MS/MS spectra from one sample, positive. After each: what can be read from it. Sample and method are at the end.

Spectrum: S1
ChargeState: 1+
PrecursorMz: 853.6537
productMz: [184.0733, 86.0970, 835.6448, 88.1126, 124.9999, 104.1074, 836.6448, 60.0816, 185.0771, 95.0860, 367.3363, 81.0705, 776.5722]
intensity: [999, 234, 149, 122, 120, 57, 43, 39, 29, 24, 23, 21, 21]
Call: Ion formula probably C47H95KN2O6P+. This ion alone may not settle the call. Elutes at 11.3 min.
Annotated peaks: 86.0970 = C5H12N+ | 88.1126 = C5H14N+ | 104.1074 = C5H14NO+ | 835.6448 = C47H93KN2O5P+ loss of H2O

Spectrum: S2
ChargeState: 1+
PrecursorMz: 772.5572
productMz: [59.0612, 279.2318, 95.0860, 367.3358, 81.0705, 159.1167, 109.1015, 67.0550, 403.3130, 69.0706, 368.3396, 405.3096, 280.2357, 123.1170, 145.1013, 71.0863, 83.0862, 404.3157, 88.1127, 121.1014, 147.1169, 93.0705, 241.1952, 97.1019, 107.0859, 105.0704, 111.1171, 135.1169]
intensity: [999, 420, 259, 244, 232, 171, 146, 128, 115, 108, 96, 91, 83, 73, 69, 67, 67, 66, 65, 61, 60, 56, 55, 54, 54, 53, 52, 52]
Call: Low-mass fragments fit 147.1169 C11H15+, 145.1013 C11H13+, 135.1169 C10H15+, 123.1170 C9H15+, 121.1014 C9H13+, 111.1171 C8H15+, 109.1015 C8H13+, 107.0859 C8H11+, 105.0704 C8H9+, 97.1019 C7H13+, 95.0860 C7H11+, 93.0705 C7H9+, 88.1127 C5H14N+, 83.0862 C6H11+, 81.0705 C6H9+, 71.0863 C5H11+, 69.0706 C5H9+, 67.0550 C5H7+, 59.0612 C2H7N2+. Elutes at 11.3 min.

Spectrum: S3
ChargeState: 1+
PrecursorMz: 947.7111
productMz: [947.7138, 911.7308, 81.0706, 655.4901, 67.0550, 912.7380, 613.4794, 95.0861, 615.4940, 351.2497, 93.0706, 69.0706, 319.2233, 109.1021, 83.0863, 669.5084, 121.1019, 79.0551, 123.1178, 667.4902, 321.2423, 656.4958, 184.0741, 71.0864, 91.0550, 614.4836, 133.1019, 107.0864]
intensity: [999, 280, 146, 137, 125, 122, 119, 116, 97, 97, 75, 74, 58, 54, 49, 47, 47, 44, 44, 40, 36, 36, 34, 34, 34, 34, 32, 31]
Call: Low-mass fragments fit 133.1019 C10H13+, 123.1178 C9H15+, 121.1019 C9H13+, 109.1021 C8H13+, 107.0864 C8H11+, 95.0861 C7H11+, 93.0706 C7H9+, 91.0550 C7H7+, 83.0863 C6H11+, 81.0706 C6H9+, 79.0551 C6H7+, 71.0864 C5H11+, 69.0706 C5H9+, 67.0550 C5H7+. Elutes at 11.2 min.

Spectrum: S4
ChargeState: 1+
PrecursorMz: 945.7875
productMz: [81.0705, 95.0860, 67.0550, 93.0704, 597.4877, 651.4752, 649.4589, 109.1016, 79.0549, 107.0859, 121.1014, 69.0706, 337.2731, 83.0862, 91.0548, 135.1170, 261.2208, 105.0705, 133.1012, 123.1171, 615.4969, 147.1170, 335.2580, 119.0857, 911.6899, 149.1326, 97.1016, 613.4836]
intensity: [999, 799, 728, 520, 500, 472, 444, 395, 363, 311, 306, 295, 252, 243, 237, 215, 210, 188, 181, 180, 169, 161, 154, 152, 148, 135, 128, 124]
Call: Ion formula probably C57H105N2O8+. This ion alone may not settle the call. Elutes at 11.3 min.
Annotated peaks: 67.0550 = C5H7+ | 69.0706 = C5H9+ | 79.0549 = C6H7+ | 81.0705 = C6H9+ | 83.0862 = C6H11+ | 91.0548 = C7H7+ | 93.0704 = C7H9+ | 95.0860 = C7H11+ | 97.1016 = C7H13+ | 105.0705 = C8H9+ | 107.0859 = C8H11+ | 109.1016 = C8H13+ | 119.0857 = C9H11+ | 121.1014 = C9H13+ | 123.1171 = C9H15+ | 133.1012 = C10H13+ | 135.1170 = C10H15+ | 147.1170 = C11H15+ | 149.1326 = C11H17+ | 261.2208 = C18H29O+ | 335.2580 = C21H35O3+ | 649.4589 = C37H63NO8+• | 651.4752 = C37H65NO8+•

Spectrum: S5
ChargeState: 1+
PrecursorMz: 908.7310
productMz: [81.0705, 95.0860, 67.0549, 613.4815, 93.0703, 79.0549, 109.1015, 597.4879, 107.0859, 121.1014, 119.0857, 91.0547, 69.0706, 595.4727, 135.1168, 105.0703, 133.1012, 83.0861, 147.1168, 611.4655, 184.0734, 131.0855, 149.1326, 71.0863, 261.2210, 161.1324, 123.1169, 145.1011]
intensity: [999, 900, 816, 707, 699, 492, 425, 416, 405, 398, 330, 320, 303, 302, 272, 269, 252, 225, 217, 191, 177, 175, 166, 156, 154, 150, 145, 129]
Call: Ion formula probably C57H98NO7+. Elutes at 11.3 min.
Annotated peaks: 67.0549 = C5H7+ | 69.0706 = C5H9+ | 71.0863 = C5H11+ | 79.0549 = C6H7+ | 81.0705 = C6H9+ | 83.0861 = C6H11+ | 91.0547 = C7H7+ | 93.0703 = C7H9+ | 95.0860 = C7H11+ | 105.0703 = C8H9+ | 107.0859 = C8H11+ | 109.1015 = C8H13+ | 119.0857 = C9H11+ | 121.1014 = C9H13+ | 123.1169 = C9H15+ | 131.0855 = C10H11+ | 133.1012 = C10H13+ | 135.1168 = C10H15+ | 145.1011 = C11H13+ | 147.1168 = C11H15+ | 149.1326 = C11H17+ | 161.1324 = C12H17+ | 261.2210 = C18H29O+ | 595.4727 = C39H63O4+ | 597.4879 = C39H65O4+ | 611.4655 = C39H63O5+ | 613.4815 = C39H65O5+

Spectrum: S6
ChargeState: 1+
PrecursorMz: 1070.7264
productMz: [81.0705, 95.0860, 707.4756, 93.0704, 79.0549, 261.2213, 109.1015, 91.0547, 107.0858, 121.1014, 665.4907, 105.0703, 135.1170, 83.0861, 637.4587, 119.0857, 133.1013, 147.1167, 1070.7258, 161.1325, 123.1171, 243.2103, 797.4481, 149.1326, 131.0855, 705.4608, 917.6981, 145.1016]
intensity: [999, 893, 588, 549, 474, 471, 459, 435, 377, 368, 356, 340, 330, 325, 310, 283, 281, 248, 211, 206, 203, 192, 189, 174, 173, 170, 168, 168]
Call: Low-mass fragments fit 149.1326 C11H17+, 145.1016 C11H13+, 135.1170 C10H15+, 133.1013 C10H13+, 131.0855 C10H11+, 123.1171 C9H15+, 121.1014 C9H13+, 119.0857 C9H11+, 109.1015 C8H13+, 107.0858 C8H11+, 105.0703 C8H9+, 95.0860 C7H11+, 93.0704 C7H9+, 91.0547 C7H7+, 83.0861 C6H11+, 81.0705 C6H9+, 79.0549 C6H7+. Possible markers: 91.0547 (benzyl or tropylium). Elutes at 11.3 min.

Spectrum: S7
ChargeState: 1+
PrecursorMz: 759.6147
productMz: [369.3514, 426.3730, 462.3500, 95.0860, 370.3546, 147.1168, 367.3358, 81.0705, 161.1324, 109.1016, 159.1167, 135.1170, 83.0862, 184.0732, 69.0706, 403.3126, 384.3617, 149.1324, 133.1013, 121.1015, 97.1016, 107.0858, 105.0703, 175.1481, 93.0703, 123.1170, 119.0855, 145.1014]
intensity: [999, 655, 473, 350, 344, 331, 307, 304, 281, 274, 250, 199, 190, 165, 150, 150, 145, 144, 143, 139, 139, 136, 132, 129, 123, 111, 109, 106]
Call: Low-mass fragments fit 145.1014 C11H13+, 135.1170 C10H15+, 133.1013 C10H13+, 123.1170 C9H15+, 121.1015 C9H13+, 119.0855 C9H11+, 109.1016 C8H13+, 107.0858 C8H11+, 105.0703 C8H9+, 97.1016 C7H13+, 95.0860 C7H11+, 93.0703 C7H9+, 83.0862 C6H11+, 81.0705 C6H9+, 69.0706 C5H9+. Elutes at 11.3 min.

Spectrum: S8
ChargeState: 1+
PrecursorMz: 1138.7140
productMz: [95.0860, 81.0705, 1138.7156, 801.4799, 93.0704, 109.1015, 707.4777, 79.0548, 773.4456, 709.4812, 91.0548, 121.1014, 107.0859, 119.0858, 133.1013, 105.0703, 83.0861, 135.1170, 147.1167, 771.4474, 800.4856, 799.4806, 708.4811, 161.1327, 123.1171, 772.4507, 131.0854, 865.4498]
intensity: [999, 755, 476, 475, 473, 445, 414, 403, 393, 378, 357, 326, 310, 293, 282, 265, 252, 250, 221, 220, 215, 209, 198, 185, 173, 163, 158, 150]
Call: Low-mass fragments fit 161.1327 C12H17+, 135.1170 C10H15+, 133.1013 C10H13+, 123.1171 C9H15+, 121.1014 C9H13+, 119.0858 C9H11+, 109.1015 C8H13+, 107.0859 C8H11+, 105.0703 C8H9+, 95.0860 C7H11+, 93.0704 C7H9+, 91.0548 C7H7+, 83.0861 C6H11+, 81.0705 C6H9+, 79.0548 C6H7+. Possible markers: 91.0548 (benzyl or tropylium). Elutes at 11.3 min.

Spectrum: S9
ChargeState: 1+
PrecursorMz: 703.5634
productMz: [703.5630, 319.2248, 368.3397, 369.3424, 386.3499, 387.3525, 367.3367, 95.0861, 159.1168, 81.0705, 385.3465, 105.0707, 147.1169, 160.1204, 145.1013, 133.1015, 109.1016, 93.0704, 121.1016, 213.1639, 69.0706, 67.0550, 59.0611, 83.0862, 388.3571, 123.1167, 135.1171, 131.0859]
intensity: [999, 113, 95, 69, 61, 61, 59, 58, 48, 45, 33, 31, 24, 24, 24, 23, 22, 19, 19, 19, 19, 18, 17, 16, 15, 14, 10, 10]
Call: Likely formula C45H76O4 ([M+Na]+, ion C45H76NaO4+). Likely class: Steroids and steroid derivatives. A better scan would help confirm this. Elutes at 11.3 min.
Annotated peaks: 67.0550 = C5H7+ | 69.0706 = C5H9+ | 81.0705 = C6H9+ | 83.0862 = C6H11+ | 93.0704 = C7H9+ | 95.0861 = C7H11+ | 105.0707 = C8H9+ | 109.1016 = C8H13+ | 121.1016 = C9H13+ | 123.1167 = C9H15+ | 131.0859 = C10H11+ | 133.1015 = C10H13+ | 135.1171 = C10H15+ | 145.1013 = C11H13+ | 147.1169 = C11H15+ | 159.1168 = C12H15+ | 213.1639 = C16H21+ | 319.2248 = C18H32NaO3+ | 703.5630 = precursor

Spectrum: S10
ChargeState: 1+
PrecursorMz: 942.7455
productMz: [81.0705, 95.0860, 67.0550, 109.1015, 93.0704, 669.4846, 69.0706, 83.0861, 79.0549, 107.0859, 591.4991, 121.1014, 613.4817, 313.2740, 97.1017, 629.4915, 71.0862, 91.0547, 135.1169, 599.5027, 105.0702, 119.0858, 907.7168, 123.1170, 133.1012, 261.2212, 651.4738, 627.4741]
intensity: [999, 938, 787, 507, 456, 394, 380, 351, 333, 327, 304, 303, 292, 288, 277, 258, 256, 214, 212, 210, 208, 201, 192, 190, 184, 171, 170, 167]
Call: Precursor loses H2O + NH3 to 907.7168. Low-mass fragments fit 135.1169 C10H15+, 133.1012 C10H13+, 123.1170 C9H15+, 121.1014 C9H13+, 119.0858 C9H11+, 109.1015 C8H13+, 107.0859 C8H11+, 105.0702 C8H9+, 97.1017 C7H13+, 95.0860 C7H11+, 93.0704 C7H9+, 91.0547 C7H7+, 83.0861 C6H11+, 81.0705 C6H9+, 79.0549 C6H7+, 71.0862 C5H11+, 69.0706 C5H9+, 67.0550 C5H7+. Possible markers: 91.0547 (benzyl or tropylium). Elutes at 11.3 min.

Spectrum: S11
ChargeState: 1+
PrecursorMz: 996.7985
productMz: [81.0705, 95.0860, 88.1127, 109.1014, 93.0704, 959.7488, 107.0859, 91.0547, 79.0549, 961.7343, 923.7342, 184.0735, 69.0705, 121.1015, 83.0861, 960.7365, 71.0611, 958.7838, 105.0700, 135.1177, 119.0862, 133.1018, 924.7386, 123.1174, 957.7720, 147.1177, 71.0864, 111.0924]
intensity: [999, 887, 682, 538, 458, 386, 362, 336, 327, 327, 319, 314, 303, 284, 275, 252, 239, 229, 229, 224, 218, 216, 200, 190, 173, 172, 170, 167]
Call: Low-mass fragments fit 147.1177 C11H15+, 135.1177 C10H15+, 133.1018 C10H13+, 123.1174 C9H15+, 121.1015 C9H13+, 119.0862 C9H11+, 111.0924 C6H11N2+, 109.1014 C8H13+, 107.0859 C8H11+, 105.0700 C8H9+, 95.0860 C7H11+, 93.0704 C7H9+, 91.0547 C7H7+, 88.1127 C5H14N+, 83.0861 C6H11+, 81.0705 C6H9+, 79.0549 C6H7+, 71.0864 C5H11+, 71.0611 C3H7N2+, 69.0705 C5H9+. Possible markers: 91.0547 (benzyl or tropylium). Elutes at 11.3 min.

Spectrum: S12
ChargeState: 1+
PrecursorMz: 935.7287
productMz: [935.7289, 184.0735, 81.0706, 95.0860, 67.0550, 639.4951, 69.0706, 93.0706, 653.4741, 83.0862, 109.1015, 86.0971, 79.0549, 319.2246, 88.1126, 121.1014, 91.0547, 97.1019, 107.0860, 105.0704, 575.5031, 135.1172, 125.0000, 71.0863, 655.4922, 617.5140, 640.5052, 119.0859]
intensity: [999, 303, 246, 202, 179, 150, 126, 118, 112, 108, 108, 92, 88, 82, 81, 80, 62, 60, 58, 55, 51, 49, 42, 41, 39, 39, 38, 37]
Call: Low-mass fragments fit 135.1172 C10H15+, 121.1014 C9H13+, 119.0859 C9H11+, 109.1015 C8H13+, 107.0860 C8H11+, 105.0704 C8H9+, 97.1019 C7H13+, 95.0860 C7H11+, 93.0706 C7H9+, 91.0547 C7H7+, 88.1126 C5H14N+, 86.0971 C5H12N+, 83.0862 C6H11+, 81.0706 C6H9+, 79.0549 C6H7+, 71.0863 C5H11+, 69.0706 C5H9+, 67.0550 C5H7+. Possible markers: 91.0547 (benzyl or tropylium). Elutes at 11.3 min.

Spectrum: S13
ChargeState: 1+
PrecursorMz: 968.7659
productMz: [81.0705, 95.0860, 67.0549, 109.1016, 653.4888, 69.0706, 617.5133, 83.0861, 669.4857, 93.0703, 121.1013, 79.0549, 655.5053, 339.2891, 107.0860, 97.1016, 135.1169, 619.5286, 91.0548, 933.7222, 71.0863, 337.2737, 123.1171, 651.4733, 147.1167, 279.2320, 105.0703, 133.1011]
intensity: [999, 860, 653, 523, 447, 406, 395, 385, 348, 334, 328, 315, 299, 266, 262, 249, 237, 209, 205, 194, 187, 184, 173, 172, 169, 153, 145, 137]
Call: Low-mass fragments fit 135.1169 C10H15+, 123.1171 C9H15+, 121.1013 C9H13+, 109.1016 C8H13+, 107.0860 C8H11+, 105.0703 C8H9+, 97.1016 C7H13+, 95.0860 C7H11+, 93.0703 C7H9+, 91.0548 C7H7+, 83.0861 C6H11+, 81.0705 C6H9+, 79.0549 C6H7+, 71.0863 C5H11+, 69.0706 C5H9+, 67.0549 C5H7+. Possible markers: 91.0548 (benzyl or tropylium). Elutes at 11.3 min.

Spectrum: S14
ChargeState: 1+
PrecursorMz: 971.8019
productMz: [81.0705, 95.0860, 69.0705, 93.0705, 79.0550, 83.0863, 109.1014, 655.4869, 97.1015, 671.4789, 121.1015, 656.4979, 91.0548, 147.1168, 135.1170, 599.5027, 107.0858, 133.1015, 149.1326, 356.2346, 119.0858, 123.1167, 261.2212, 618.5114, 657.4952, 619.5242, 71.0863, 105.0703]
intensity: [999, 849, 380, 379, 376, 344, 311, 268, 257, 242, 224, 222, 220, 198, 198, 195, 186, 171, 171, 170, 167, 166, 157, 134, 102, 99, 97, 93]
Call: Ion formula probably C59H107N2O8+. This ion alone may not settle the call. Elutes at 11.3 min.
Annotated peaks: 69.0705 = C5H9+ | 71.0863 = C5H11+ | 79.0550 = C6H7+ | 81.0705 = C6H9+ | 83.0863 = C6H11+ | 91.0548 = C7H7+ | 93.0705 = C7H9+ | 95.0860 = C7H11+ | 97.1015 = C7H13+ | 105.0703 = C8H9+ | 107.0858 = C8H11+ | 109.1014 = C8H13+ | 119.0858 = C9H11+ | 121.1015 = C9H13+ | 123.1167 = C9H15+ | 133.1015 = C10H13+ | 135.1170 = C10H15+ | 147.1168 = C11H15+ | 149.1326 = C11H17+ | 261.2212 = C18H29O+ | 618.5114 = C38H68NO5+ | 619.5242 = C34H71N2O7+ | 655.4869 = C36H67N2O8+ | 656.4979 = C36H68N2O8+• | 657.4952 = C40H67NO6+• | 671.4789 = C40H65NO7+•

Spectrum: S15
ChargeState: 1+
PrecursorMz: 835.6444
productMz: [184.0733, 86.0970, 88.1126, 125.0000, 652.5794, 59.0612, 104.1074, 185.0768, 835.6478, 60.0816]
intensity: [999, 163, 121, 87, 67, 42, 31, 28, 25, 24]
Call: Low-mass fragments fit 88.1126 C5H14N+, 86.0970 C5H12N+. Elutes at 11.3 min.

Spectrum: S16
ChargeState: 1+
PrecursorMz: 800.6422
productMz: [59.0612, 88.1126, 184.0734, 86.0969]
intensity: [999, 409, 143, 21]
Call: Low-mass fragments fit 88.1126 C5H14N+, 59.0612 C2H7N2+. Elutes at 11.3 min.

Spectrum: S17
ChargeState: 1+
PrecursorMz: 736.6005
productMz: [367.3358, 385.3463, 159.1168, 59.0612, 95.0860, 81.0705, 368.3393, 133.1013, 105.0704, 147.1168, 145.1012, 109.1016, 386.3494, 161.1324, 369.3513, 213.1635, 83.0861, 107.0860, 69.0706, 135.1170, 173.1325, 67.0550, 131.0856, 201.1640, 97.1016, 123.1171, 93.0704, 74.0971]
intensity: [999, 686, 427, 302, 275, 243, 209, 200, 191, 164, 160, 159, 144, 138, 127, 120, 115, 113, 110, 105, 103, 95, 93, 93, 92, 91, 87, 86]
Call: Low-mass fragments fit 135.1170 C10H15+, 133.1013 C10H13+, 131.0856 C10H11+, 123.1171 C9H15+, 109.1016 C8H13+, 107.0860 C8H11+, 105.0704 C8H9+, 97.1016 C7H13+, 95.0860 C7H11+, 93.0704 C7H9+, 83.0861 C6H11+, 81.0705 C6H9+, 74.0971 C4H12N+, 69.0706 C5H9+, 67.0550 C5H7+, 59.0612 C2H7N2+. Elutes at 11.3 min.

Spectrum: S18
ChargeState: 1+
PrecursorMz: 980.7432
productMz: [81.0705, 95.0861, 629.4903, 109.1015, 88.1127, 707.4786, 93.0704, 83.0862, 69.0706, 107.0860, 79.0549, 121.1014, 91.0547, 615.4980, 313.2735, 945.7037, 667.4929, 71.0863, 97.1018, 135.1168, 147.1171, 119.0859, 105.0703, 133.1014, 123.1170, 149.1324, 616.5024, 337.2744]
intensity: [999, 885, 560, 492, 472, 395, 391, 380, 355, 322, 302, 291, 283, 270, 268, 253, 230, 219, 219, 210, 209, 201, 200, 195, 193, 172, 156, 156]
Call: Ion formula probably C58H103NNaO9+. This ion alone may not settle the call. Elutes at 11.3 min.
Annotated peaks: 69.0706 = C5H9+ | 71.0863 = C5H11+ | 79.0549 = C6H7+ | 81.0705 = C6H9+ | 83.0862 = C6H11+ | 88.1127 = C5H14N+ | 91.0547 = C7H7+ | 93.0704 = C7H9+ | 95.0861 = C7H11+ | 97.1018 = C7H13+ | 105.0703 = C8H9+ | 107.0860 = C8H11+ | 109.1015 = C8H13+ | 119.0859 = C9H11+ | 121.1014 = C9H13+ | 123.1170 = C9H15+ | 133.1014 = C10H13+ | 135.1168 = C10H15+ | 147.1171 = C11H15+ | 149.1324 = C11H17+ | 313.2735 = C19H37O3+ | 629.4903 = C41H66NaO3+

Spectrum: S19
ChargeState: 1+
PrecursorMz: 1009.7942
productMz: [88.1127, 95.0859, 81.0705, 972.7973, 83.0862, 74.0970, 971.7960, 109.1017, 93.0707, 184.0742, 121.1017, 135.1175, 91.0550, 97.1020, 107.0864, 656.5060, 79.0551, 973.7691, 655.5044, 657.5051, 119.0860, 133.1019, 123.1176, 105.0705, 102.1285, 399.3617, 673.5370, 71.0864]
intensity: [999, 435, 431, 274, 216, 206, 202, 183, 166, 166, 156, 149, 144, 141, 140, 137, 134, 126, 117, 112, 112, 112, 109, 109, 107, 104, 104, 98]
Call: Low-mass fragments fit 135.1175 C10H15+, 133.1019 C10H13+, 123.1176 C9H15+, 121.1017 C9H13+, 119.0860 C9H11+, 109.1017 C8H13+, 107.0864 C8H11+, 105.0705 C8H9+, 102.1285 C6H16N+, 97.1020 C7H13+, 95.0859 C7H11+, 93.0707 C7H9+, 91.0550 C7H7+, 88.1127 C5H14N+, 83.0862 C6H11+, 81.0705 C6H9+, 79.0551 C6H7+, 74.0970 C4H12N+, 71.0864 C5H11+. Elutes at 11.3 min.

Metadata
Source: Homo sapiens
Material: plasma
Extract: chloroform/methanol (2:1)
Project: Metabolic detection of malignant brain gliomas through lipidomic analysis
